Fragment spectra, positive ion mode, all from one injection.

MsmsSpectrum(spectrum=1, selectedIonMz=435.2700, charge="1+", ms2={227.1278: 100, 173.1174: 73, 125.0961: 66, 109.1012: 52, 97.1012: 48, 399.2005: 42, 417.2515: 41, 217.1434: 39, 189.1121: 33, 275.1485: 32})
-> Ranked ion formulas (unconfirmed): C20H39N2O8+ 0.13. Fragments with one fitting formula: 109.1012 C8H13+, 97.1012 C7H13+. Eluted at 3.6 min.

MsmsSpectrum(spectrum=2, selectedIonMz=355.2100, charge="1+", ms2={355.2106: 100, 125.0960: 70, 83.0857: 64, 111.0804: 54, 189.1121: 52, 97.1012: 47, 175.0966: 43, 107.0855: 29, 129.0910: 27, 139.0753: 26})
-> Best ion formula, uncertain: C19H31O6+. Estimated probability 0.88. Eluted at 3.6 min.
Assigned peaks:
355.2106 precursor
189.1121 C9H17O4+
175.0966 C8H15O4+
139.0753 C8H11O2+
129.0910 C7H13O2+
111.0804 C7H11O+
107.0855 C8H11+
97.1012 C7H13+
83.0857 C6H11+

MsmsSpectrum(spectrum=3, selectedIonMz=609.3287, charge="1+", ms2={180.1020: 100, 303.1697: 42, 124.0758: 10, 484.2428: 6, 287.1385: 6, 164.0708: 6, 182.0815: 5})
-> Ion C33H45N4O7+, likely [M+H]+ of C33H44N4O7; structure open. Class: Tetrapyrroles and derivatives. Estimated probability 0.86. Eluted at 3.6 min.
Structure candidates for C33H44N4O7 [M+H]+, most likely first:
CCC1=C(C)C(Cc2[nH]c(Cc3[nH]c(CC4NC(=O)C(C)=C4CCO)c(C)c3CCC(=O)O)c(CCC(=O)O)c2C)NC1=O 30%
CC=C1C(=O)NC(Cc2[nH]c(Cc3[nH]c(=CC4NC(=O)C(C)C4CC)c(=CO)c3CCC(=O)O)c(CCC(=O)O)c2C)C1C 4%
CCC1C(=O)NC(Cc2[nH]c(Cc3[nH]c(C=C4NC(=O)C(C)C4CC)c(C)c3CCC(=O)O)c(CCC(=O)O)c2C)C1=CO 4%
other 62%
Assigned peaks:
484.2428 C26H34N3O6+
303.1697 C17H23N2O3+
287.1385 C16H19N2O3+
182.0815 C9H12NO3+
180.1020 C10H14NO2+
164.0708 C9H10NO2+
124.0758 C7H10NO+

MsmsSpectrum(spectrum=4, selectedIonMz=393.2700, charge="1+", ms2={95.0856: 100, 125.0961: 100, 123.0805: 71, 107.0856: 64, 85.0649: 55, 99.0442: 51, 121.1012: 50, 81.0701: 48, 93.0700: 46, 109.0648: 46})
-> Ranked ion formulas (unconfirmed): C17H37N4O6+ 0.16. Fragments with one fitting formula: 107.0856 C8H11+, 95.0856 C7H11+, 93.0700 C7H9+, 81.0701 C6H9+. Eluted at 3.7 min.

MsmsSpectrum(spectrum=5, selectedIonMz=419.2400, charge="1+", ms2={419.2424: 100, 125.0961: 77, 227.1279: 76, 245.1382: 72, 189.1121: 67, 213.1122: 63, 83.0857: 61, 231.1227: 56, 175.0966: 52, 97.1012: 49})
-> Ranked ion formulas (unconfirmed): C19H35N2O8+ 0.09; C24H35O6+ 0.08. Fragments with one fitting formula: 97.1012 C7H13+, 83.0857 C6H11+. Eluted at 3.7 min.

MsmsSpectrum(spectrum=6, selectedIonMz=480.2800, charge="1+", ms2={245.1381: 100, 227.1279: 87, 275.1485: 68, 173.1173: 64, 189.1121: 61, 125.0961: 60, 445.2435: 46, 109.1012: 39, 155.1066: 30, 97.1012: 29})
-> Best ion formula, uncertain: C22H42NO10+. Eluted at 3.7 min.
Assigned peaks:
445.2435 C22H37O9+ (H2O + NH3 lost)
275.1485 C13H23O6+
245.1381 C12H21O5+
227.1279 C12H19O4+
189.1121 C9H17O4+
173.1173 C9H17O3+
155.1066 C9H15O2+
109.1012 C8H13+
97.1012 C7H13+

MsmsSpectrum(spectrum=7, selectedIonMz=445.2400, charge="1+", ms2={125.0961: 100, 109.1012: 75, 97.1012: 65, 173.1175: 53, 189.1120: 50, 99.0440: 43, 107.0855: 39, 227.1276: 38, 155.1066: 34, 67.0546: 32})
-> Ion C22H37O9+, likely [M+H]+ of C22H36O9; structure open. Estimated probability 0.70. Eluted at 3.7 min.
Assigned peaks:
227.1276 C12H19O4+
189.1120 C9H17O4+
173.1175 C9H17O3+
155.1066 C9H15O2+
109.1012 C8H13+
107.0855 C8H11+
99.0440 C5H7O2+
97.1012 C7H13+
67.0546 C5H7+

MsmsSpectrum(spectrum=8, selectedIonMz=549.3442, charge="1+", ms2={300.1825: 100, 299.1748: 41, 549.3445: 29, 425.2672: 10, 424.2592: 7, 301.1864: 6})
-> Best ion formula, uncertain: C32H45N4O4+. Another ion of the same compound would help confirm this. Estimated probability 0.52. Eluted at 3.7 min.
Assigned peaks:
549.3445 precursor
425.2672 C27H37O4+
424.2592 C25H34N3O3+
300.1825 C18H24N2O2+•
299.1748 C18H23N2O2+

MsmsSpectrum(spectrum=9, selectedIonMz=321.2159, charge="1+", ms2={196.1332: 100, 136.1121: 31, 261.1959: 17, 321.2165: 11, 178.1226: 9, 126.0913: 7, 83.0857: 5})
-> Best ion formula, uncertain: C18H29N2O3+. Estimated probability 0.81. Eluted at 3.7 min.
Assigned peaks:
321.2165 precursor
261.1959 C16H25N2O+ (C2H4O2 lost)
196.1332 C11H18NO2+
178.1226 C11H16NO+
136.1121 C9H14N+
126.0913 C7H12NO+
83.0857 C6H11+

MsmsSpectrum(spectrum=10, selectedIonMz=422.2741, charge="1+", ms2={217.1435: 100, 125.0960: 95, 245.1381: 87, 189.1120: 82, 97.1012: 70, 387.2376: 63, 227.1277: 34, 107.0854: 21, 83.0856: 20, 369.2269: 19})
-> Best ion formula, uncertain: C20H40NO8+. Eluted at 3.8 min.
Assigned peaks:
387.2376 C20H35O7+ (H2O + NH3 lost)
369.2269 C20H33O6+ (2 H2O + NH3 lost)
245.1381 C12H21O5+
227.1277 C12H19O4+
217.1435 C11H21O4+
189.1120 C9H17O4+
107.0854 C8H11+
97.1012 C7H13+
83.0856 C6H11+

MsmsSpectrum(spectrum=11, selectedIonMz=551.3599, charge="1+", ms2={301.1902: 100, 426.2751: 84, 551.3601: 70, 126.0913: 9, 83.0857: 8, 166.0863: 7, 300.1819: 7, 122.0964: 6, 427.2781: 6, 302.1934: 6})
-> Best ion formula, uncertain: C32H47N4O4+. Estimated probability 0.50. Eluted at 3.8 min.
Assigned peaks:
551.3601 precursor
426.2751 C25H36N3O3+
301.1902 C18H25N2O2+
166.0863 C9H12NO2+
126.0913 C7H12NO+
122.0964 C8H12N+
83.0857 C6H11+

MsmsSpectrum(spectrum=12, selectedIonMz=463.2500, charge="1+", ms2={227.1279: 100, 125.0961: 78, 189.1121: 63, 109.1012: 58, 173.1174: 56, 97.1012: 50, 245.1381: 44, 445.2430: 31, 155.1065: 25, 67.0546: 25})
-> Best ion formula, uncertain: C22H39O10+. Another ion of the same compound would help confirm this. Estimated probability 0.52. Eluted at 3.8 min.
Assigned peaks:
445.2430 C22H37O9+ (H2O lost)
245.1381 C12H21O5+
227.1279 C12H19O4+
189.1121 C9H17O4+
173.1174 C9H17O3+
155.1065 C9H15O2+
109.1012 C8H13+
97.1012 C7H13+
67.0546 C5H7+

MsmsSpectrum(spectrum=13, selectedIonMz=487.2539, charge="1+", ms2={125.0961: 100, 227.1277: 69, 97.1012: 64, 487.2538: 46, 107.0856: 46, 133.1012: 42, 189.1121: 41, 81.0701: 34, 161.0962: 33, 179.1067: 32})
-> Best ion formula, uncertain: C24H39O10+. Eluted at 3.8 min.
Assigned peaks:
487.2538 precursor
227.1277 C12H19O4+
189.1121 C9H17O4+
179.1067 C11H15O2+
161.0962 C11H13O+
107.0856 C8H11+
97.1012 C7H13+
81.0701 C6H9+

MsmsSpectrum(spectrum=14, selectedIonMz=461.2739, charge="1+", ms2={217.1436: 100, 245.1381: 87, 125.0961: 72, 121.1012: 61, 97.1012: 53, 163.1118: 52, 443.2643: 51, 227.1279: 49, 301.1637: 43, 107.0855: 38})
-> Ion C23H41O9+, likely [M+H]+ of C23H40O9; structure open. Estimated probability 0.80. Eluted at 3.8 min.
Assigned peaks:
443.2643 C23H39O8+ (H2O lost)
301.1637 C15H25O6+
245.1381 C12H21O5+
227.1279 C12H19O4+
217.1436 C11H21O4+
163.1118 C11H15O+
107.0855 C8H11+
97.1012 C7H13+

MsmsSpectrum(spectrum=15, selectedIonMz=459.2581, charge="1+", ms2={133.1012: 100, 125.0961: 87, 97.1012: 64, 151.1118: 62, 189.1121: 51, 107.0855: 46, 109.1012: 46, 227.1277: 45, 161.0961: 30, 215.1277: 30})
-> Best ion formula, uncertain: C23H39O9+. Estimated probability 0.83. Eluted at 3.8 min.
Assigned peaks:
227.1277 C12H19O4+
215.1277 C11H19O4+
189.1121 C9H17O4+
161.0961 C11H13O+
151.1118 C10H15O+
109.1012 C8H13+
107.0855 C8H11+
97.1012 C7H13+

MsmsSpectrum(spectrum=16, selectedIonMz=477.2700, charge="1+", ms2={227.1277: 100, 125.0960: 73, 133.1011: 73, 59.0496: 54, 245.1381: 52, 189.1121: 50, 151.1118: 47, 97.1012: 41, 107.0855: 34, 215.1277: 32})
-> Best ion formula, uncertain: C23H41O10+. Another ion of the same compound would help confirm this. Estimated probability 0.74. Eluted at 3.8 min.
Assigned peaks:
245.1381 C12H21O5+
227.1277 C12H19O4+
215.1277 C11H19O4+
189.1121 C9H17O4+
151.1118 C10H15O+
107.0855 C8H11+
97.1012 C7H13+
59.0496 C3H7O+

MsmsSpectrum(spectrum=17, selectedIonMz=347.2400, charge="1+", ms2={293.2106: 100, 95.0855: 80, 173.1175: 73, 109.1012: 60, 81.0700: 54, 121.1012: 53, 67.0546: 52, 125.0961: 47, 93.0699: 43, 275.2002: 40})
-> A weak lead: FA 18:1;O4, C18H34O6, [M+H]+. Estimated probability 0.51. Eluted at 3.9 min.
Assigned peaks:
293.2106 C18H29O3+ (3 H2O lost)
275.2002 C18H27O2+ (H8O4 lost)
173.1175 C9H17O3+
109.1012 C8H13+
95.0855 C7H11+
93.0699 C7H9+
81.0700 C6H9+
67.0546 C5H7+

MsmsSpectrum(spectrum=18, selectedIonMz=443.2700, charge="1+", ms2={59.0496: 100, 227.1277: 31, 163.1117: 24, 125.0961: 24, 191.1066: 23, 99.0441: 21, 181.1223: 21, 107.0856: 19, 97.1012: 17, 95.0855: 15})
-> Fragments with one fitting formula: 107.0856 C8H11+, 97.1012 C7H13+, 95.0855 C7H11+, 59.0496 C3H7O+. Eluted at 3.9 min.

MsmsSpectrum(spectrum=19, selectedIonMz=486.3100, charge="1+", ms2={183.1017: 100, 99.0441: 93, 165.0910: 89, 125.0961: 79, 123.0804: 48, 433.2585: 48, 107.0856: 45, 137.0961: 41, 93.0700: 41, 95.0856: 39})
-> Fragments with one fitting formula: 107.0856 C8H11+, 95.0856 C7H11+, 93.0700 C7H9+. Eluted at 3.9 min.

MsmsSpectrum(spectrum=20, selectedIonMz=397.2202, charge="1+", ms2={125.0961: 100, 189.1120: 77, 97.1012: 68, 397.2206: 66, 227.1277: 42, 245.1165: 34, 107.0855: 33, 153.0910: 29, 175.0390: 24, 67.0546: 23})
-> Best ion formula, uncertain: C19H34NaO7+. Another ion of the same compound would help confirm this. Estimated probability 0.69. Eluted at 4.0 min.
Assigned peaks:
397.2206 precursor
227.1277 C12H19O4+
189.1120 C9H17O4+
175.0390 C10H7O3+
153.0910 C9H13O2+
107.0855 C8H11+
97.1012 C7H13+
67.0546 C5H7+

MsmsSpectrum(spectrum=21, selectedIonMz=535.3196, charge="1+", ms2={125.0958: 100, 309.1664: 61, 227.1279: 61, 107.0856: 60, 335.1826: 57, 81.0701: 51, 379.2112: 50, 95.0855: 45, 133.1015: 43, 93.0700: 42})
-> Fragments with one fitting formula: 107.0856 C8H11+, 95.0855 C7H11+, 93.0700 C7H9+, 81.0701 C6H9+. Eluted at 4.0 min.

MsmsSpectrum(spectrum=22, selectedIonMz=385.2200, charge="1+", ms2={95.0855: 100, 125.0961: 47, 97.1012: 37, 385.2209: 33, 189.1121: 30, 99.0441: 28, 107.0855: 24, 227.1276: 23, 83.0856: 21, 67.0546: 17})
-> Best ion formula, uncertain: C20H33O7+. Another ion of the same compound would help confirm this. Estimated probability 0.72. Eluted at 4.0 min.
Assigned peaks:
385.2209 precursor
227.1276 C12H19O4+
189.1121 C9H17O4+
107.0855 C8H11+
99.0441 C5H7O2+
97.1012 C7H13+
95.0855 C7H11+
83.0856 C6H11+
67.0546 C5H7+

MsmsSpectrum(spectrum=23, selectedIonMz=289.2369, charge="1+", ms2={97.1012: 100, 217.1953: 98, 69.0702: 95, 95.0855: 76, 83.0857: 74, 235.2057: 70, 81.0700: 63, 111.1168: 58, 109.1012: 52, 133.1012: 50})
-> Ion C16H33O4+, likely [M+H]+ of C16H32O4; structure open. Class: Fatty Acyls. Estimated probability 0.99. Eluted at 4.0 min.
Structure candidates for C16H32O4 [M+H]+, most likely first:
10,16-dihydroxyhexadecanoic acid, O=C(O)CCCCCCCCC(O)CCCCCCO 13%
9,16-dihydroxy-palmitic acid, O=C(O)CCCCCCCC(O)CCCCCCCO 5%
11,16-dihydroxyhexadecanoic acid, O=C(O)CCCCCCCCCC(O)CCCCCO 3%
other 79%
Assigned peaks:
235.2057 C16H27O+ (3 H2O lost)
217.1953 C16H25+ (H8O4 lost)
111.1168 C8H15+
109.1012 C8H13+
97.1012 C7H13+
95.0855 C7H11+
83.0857 C6H11+
81.0700 C6H9+
69.0702 C5H9+

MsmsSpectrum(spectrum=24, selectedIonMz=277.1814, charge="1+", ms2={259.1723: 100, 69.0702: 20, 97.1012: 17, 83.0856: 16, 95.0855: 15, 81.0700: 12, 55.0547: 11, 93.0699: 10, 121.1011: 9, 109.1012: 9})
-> Best ion formula, uncertain: C17H25O3+. Estimated probability 0.87. Eluted at 4.0 min.
Assigned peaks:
109.1012 C8H13+
97.1012 C7H13+
95.0855 C7H11+
93.0699 C7H9+
83.0856 C6H11+
81.0700 C6H9+
69.0702 C5H9+
55.0547 C4H7+

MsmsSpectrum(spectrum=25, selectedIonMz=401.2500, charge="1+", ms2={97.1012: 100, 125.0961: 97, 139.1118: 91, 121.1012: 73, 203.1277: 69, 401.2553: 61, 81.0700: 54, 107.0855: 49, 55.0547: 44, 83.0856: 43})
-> Ion C21H37O7+, likely [M+H]+ of C21H36O7; structure open. Estimated probability 0.77. Eluted at 4.1 min.
Structure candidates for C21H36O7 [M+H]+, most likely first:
Bonactin, CCC(O)CC1CCC(C(C)C(=O)OC(C)CC2CCC(C(C)C(=O)O)O2)O1 10%
other 90%
Assigned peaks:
401.2553 precursor
203.1277 C10H19O4+
139.1118 C9H15O+
107.0855 C8H11+
97.1012 C7H13+
83.0856 C6H11+
81.0700 C6H9+
55.0547 C4H7+

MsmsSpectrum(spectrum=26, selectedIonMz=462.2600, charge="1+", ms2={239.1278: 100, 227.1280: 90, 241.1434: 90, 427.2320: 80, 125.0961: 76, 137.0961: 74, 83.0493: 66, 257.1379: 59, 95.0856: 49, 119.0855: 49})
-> Best ion formula, uncertain: C22H37N3NaO6+. This spectrum alone may not be enough to confirm it. Estimated probability 0.64. Eluted at 4.1 min.
Assigned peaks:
257.1379 C13H21O5+
241.1434 C13H21O4+
239.1278 C13H19O4+
227.1280 C12H19O4+
137.0961 C9H13O+
119.0855 C9H11+
95.0856 C7H11+
83.0493 C5H7O+

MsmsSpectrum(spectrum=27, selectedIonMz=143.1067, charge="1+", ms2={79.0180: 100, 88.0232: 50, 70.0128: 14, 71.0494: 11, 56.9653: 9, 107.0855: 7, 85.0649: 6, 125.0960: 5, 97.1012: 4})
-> Ion C8H15O2+, likely [M+H]+ of C8H14O2; structure open. Some main peaks are unassigned, so the spectrum may be mixed. Eluted at 4.1 min.

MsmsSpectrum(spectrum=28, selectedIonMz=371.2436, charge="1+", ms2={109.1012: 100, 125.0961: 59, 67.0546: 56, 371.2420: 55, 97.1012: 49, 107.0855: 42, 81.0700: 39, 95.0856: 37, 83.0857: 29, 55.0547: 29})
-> Ion C20H35O6+, likely [M+H]+ of C20H34O6; structure open. Estimated probability 0.78. Eluted at 4.1 min.
Assigned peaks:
371.2420 precursor
109.1012 C8H13+
107.0855 C8H11+
97.1012 C7H13+
95.0856 C7H11+
83.0857 C6H11+
81.0700 C6H9+
67.0546 C5H7+
55.0547 C4H7+

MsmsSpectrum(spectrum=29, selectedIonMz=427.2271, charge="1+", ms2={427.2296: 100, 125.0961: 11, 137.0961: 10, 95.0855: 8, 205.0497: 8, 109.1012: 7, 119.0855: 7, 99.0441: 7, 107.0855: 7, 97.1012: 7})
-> Fragments with one fitting formula: 119.0855 C9H11+, 109.1012 C8H13+, 107.0855 C8H11+, 97.1012 C7H13+, 95.0855 C7H11+. Eluted at 4.1 min.

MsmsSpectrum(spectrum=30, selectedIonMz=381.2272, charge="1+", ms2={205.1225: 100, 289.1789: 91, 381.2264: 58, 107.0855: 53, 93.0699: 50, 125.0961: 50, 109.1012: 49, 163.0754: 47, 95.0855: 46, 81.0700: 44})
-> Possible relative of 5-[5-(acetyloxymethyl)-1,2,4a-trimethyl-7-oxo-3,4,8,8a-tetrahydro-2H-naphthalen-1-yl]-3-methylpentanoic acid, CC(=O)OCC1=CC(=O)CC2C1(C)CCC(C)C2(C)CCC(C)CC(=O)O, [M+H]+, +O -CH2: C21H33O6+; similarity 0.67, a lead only. Ranked ion formulas (unconfirmed): C21H33O6+ 0.89; C22H29N4O2+ 0.09. Assuming C21H33O6+: main product ions: 289.1789 C18H25O3+, 205.1225 C13H17O2+, 163.0754 C10H11O2+, 109.1012 C8H13+, 107.0855 C8H11+, 95.0855 C7H11+, 93.0699 C7H9+, 81.0700 C6H9+. Eluted at 4.1 min.

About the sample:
Organism: Homo sapiens
Instrument: Q Exactive
Clinical group: healthy
Material: feces
Method: C18 positive ESI, Q Exactive
Extract: ethanol-water (9:1)
Title: Amerindians UrbanizationGradient
